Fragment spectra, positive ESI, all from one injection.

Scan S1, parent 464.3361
# HIGH
428.314 [C27H42NO3+ (2 H2O lost)]
# MID
339.268 [C24H35O+ (C3H11NO4 lost)]	429.317	321.258	105.068 [C8H9+]	340.269
# LOW
107.084 [C8H11+]	446.328	109.102	430.317
Likely CC(CCC(=O)NCCC(=O)O)C1CCC2C3CCC4CC(O)CCC4(C)C3CC(O)C12C or a close isomer (C27H45NO5, [M+H]+). Class: Steroids and steroid derivatives. Observed at 19.4 min.

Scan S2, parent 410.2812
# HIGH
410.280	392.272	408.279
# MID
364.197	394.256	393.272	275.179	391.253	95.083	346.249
Tentatively Zuranolone, CC1(O)CCC2C(CCC3C2CCC2(C)C(C(=O)Cn4cc(C#N)cn4)CCC32)C1 (C25H35N3O2, [M+H]+). Observed at 18.6 min.

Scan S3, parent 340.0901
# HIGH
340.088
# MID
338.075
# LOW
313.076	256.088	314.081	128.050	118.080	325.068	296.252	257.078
Neutral losses: HCN to 313.076. Ranked ion formulas (unconfirmed): C15H13F3N3O3+ (score 0.34, explains 63%). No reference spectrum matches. Observed at 19.2 min.

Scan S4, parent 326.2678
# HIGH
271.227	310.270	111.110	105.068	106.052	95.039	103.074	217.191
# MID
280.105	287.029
Tentative composition C19H36NO3+. A better scan would help confirm this. Much of the strong signal is not assigned to this ion. Observed at 19.2 min.

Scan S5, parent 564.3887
# HIGH
528.366 [C32H50NO5+ (2 H2O lost)]	510.352 [C32H48NO4+ (3 H2O lost)]	529.368
# MID
546.380 [C32H52NO6+ (H2O lost)]	414.299 [C26H40NO3+ (C6H14O4 lost)]	511.361 [C29H51O7+ (C3H3N lost)]	530.368	396.290 [C19H42NO7+ (C13H12 lost)]	339.262	547.376
Likely formula C32H53NO7 ([M+H]+, ion C32H54NO7+). Class: Steroids and steroid derivatives. Observed at 19.6 min.

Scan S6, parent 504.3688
# HIGH
504.366 [C30H50NO5+ precursor]
# MID
486.356 [C30H48NO4+ (H2O lost)]	468.351	488.364	487.361
# LOW
469.349	105.061	502.202	112.076 [C6H10NO+]	109.096
Tentative composition C30H50NO5+. Observed at 19.0 min.

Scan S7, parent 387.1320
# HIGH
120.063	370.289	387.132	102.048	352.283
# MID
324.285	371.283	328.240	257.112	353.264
No formula scored well. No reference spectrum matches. Observed at 19.2 min.

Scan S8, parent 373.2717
# HIGH
355.260 [C24H35O2+ (H2O lost)]	356.269
# MID
354.262	120.065	107.081	106.045	337.253 [C24H33O+ (2 H2O lost)]	105.069 [C8H9+]	338.251
# LOW
336.284
Tentative composition C24H37O3+. Observed at 19.6 min.

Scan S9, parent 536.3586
# HIGH
412.282	111.042 [C6H7O2+]	337.253
# MID
355.255	364.285 [C22H38NO3+ (C8H12O4 lost)]	95.047 [C6H7O+]	413.287	465.300 [C30H41O4+ (H9NO3 lost)]	382.288	119.086 [C9H11+]
Tentative composition C30H50NO7+. This ion alone may not settle the call. Observed at 19.7 min.

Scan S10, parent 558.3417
# HIGH
371.256 [C24H35O3+ (C8H13NO4 lost)]	353.244 [C24H33O2+]
# MID
372.256	335.241 [C17H35O6+]	354.248	505.286	523.296	107.080	389.264 [C24H37O4+ (C8H11NO3 lost)]	102.059
Tentative composition C32H48NO7+. Observed at 18.9 min.

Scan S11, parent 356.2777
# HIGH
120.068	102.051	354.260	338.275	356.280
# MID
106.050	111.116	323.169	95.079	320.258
Tentative composition C20H38NO4+. A better scan would help confirm this. Much of the strong signal is not assigned to this ion. Observed at 18.7 min.

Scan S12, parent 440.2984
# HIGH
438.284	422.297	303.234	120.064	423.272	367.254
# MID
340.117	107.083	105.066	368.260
Neutral losses: NH3 to 423.272. Small ions: 120.064 C4H10NO3+. No formula scored well. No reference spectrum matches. Observed at 18.8 min.

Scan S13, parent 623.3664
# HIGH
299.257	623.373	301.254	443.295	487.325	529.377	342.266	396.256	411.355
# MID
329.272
Neutral losses: C12H20O10 to 299.257. No formula scored well. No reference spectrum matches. Observed at 19.5 min.

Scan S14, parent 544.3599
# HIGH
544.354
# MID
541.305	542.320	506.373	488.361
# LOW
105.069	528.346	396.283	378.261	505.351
Composition C30H51NNaO6+; not identified further. This ion alone may not settle the call. Observed at 19.0 min.

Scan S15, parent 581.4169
# HIGH
528.366 [C32H50NO5+ (2 H2O + NH3 lost)]	529.369	546.376 [C32H52NO6+ (H2O + NH3 lost)]
# MID
510.354 [C32H48NO4+ (H9NO3 lost)]	547.383	414.302	511.353 [C31H47N2O4+ (CH10O3 lost)]	530.368
# LOW
339.272	396.277
Tentative composition C32H57N2O7+. Observed at 19.0 min.

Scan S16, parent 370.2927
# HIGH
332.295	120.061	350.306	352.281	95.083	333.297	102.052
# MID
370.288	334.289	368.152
Tentative composition C21H40NO4+. Much of the strong signal is not assigned to this ion. Observed at 18.6 min.

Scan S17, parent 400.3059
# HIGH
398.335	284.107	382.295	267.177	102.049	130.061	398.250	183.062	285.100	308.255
Tentative composition C22H42NO5+. Much of the strong signal is not assigned to this ion. Observed at 18.8 min.

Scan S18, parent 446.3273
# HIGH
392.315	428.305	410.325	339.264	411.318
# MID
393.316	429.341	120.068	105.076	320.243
Composition C27H44NO4+; not identified further. This ion alone may not settle the call. Observed at 19.5 min.

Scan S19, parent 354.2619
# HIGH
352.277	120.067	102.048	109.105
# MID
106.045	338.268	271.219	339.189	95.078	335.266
No formula scored well. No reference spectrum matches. Observed at 18.7 min.

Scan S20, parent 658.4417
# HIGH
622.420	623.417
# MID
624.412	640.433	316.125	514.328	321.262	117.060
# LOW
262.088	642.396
Neutral losses: 2 H2O to 622.420. Ranked ion formulas (unconfirmed): C31H64NO13+ (score 0.34, explains 77%). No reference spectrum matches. Observed at 19.2 min.

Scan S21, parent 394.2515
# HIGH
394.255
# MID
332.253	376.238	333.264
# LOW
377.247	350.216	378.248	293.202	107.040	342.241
Neutral losses: H2O to 376.238. Ranked ion formulas (unconfirmed): C21H36N3O2S+ (score 0.25, explains 73%). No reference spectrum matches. Observed at 18.9 min.

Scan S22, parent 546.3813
# HIGH
355.261 [C24H35O2+ (C8H17NO4 lost)]	373.277	356.260 [C23H34NO2+ (C9H18O4 lost)]
# MID
528.359	105.065	510.344	544.304	374.269 [C23H36NO3+ (C9H16O3 lost)]	101.060 [C5H9O2+]	384.303
Tentative composition C32H52NO6+. This ion alone may not settle the call. Observed at 19.7 min.

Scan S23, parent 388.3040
# HIGH
120.063	370.293 [C21H40NO4+ (H2O lost)]	102.053 [C4H8NO2+]	352.280 [C21H38NO3+ (2 H2O lost)]
# MID
371.295	324.287 [C20H38NO2+ (CH2O2 + H2O lost)]	353.285
# LOW
107.085 [C8H11+]	95.084 [C7H11+]	306.281 [C20H36NO+ (CH6O4 lost)]
Likely formula C21H41NO5 ([M+H]+, ion C21H42NO5+). Class: Carboxylic acids and derivatives. Observed at 19.5 min.

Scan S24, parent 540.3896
# HIGH
469.329 [C30H45O4+ (H9NO3 lost)]	487.340 [C30H47O5+ (2 H2O + NH3 lost)]	470.330
# MID
337.251	355.261	488.344	414.298	105.068 [C8H9+]	356.263	451.309
Tentative composition C30H54NO7+. Observed at 19.2 min.

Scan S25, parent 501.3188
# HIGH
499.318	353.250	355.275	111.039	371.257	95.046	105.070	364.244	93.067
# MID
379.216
No formula scored well. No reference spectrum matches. Observed at 18.9 min.

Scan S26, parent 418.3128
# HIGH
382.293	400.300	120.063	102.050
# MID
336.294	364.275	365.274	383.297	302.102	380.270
Neutral losses: H2O to 400.300, 2 H2O to 382.293. No formula scored well. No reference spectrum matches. Observed at 18.8 min.

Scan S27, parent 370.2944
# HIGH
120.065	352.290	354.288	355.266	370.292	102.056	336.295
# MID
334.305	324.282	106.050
Composition C21H40NO4+; not identified further. Observed at 19.5 min.

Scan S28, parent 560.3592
# HIGH
414.302 [C26H40NO3+ (C6H10O4 lost)]
# MID
415.309	339.259	558.367	399.139	432.299	95.083	93.066	321.269	111.046
Tentative composition C32H50NO7+. Observed at 19.3 min.

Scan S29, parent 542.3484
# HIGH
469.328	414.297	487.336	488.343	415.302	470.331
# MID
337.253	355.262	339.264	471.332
Neutral losses: C8H13NO5 to 339.264. No formula scored well. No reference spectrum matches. Observed at 19.3 min.

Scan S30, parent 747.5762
# HIGH
356.279 [C20H38NO4+]	374.286
# MID
357.281	120.064 [C4H10NO3+]	372.271 [C20H38NO5+]	375.293	102.052
# LOW
358.270	338.269	373.273
Tentative composition C40H79N2O10+. This ion alone may not settle the call. Observed at 19.1 min.

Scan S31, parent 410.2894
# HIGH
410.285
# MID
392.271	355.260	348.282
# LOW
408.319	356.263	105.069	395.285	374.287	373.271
Composition C21H41NNaO5+; not identified further. This ion alone may not settle the call. Observed at 19.5 min.

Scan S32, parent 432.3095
# HIGH
414.299 [C26H40NO3+ (H2O lost)]	396.287 [C26H38NO2+ (2 H2O lost)]	430.269
# MID
321.267	415.293	339.256	372.167	296.221 [C17H30NO3+ (C9H12O lost)]	394.278	413.263
Tentative composition C26H42NO4+. Observed at 19.3 min.

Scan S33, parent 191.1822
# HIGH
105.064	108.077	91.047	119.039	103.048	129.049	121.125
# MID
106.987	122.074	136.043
No formula scored well. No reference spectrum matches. Observed at 18.6 min.

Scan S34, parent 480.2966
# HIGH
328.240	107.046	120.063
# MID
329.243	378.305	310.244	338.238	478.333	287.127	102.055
Small ions: 102.055 C4H8NO2+. No formula scored well. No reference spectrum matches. Observed at 19.4 min.

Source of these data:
Sample origin: Bacteria (unidentified marine isolate)
MS platform: micrOTOF-Q II
Method: C18 reverse phase, ESI positive, micrOTOF-Q II
Extract: ethyl acetate
Material: bacterial culture extract
Insecticidal activity class: C
Medium: A1 liquid medium
Data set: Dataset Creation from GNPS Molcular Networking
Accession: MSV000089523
